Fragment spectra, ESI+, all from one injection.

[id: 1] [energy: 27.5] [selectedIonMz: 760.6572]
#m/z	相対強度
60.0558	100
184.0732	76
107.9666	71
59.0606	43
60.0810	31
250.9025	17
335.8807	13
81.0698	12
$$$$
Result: Fragments with one fitting formula: 81.0698 C6H9+, 60.0810 C3H10N+, 59.0606 C2H7N2+.

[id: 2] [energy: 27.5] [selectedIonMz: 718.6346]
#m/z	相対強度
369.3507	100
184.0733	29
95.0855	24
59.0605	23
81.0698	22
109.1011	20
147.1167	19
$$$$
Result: Fragments with one fitting formula: 147.1167 C11H15+, 109.1011 C8H13+, 95.0855 C7H11+, 81.0698 C6H9+, 59.0605 C2H7N2+.

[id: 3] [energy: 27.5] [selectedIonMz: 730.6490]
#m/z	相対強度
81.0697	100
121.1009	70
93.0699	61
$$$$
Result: Likely SE 28:1/22:5, CCC=CCC=CCC=CCC=CCC=CCCCCCC(=O)OC1CCC2(C)C(=CCC3C2CCC2(C)C(C(C)CCC(C)C(C)C)CCC32)C1 or a close isomer (C50H80O2, [M+NH4]+). (p = 0.81).
Possible structures for C50H80O2 [M+NH4]+ (probability): 30% CCCCCC=CCC=CCC=CCC=CCCCCCC(=O)OC1CCC2(C)C(=CCC3C2CCC2(C)C(C(C)C=CC(C)C(C)C)CCC32)C1 | 6% SE 28:1/22:5, CCC=CCC=CCC=CCC=CCC=CCCCCCC(=O)OC1CCC2(C)C(=CCC3C2CCC2(C)C(C(C)CCC(C)C(C)C)CCC32)C1 | 4% CCCC=CC=CC=CC=CC=CCCCCCCCC(=O)OC1CCC2(C)C(=CCC3C2CCC2(C)C(C(C)CCC(CC)C(C)C)CCC32)C1 | 60% not listed
Assigned peaks: 81.0697 C6H9+ | 93.0699 C7H9+
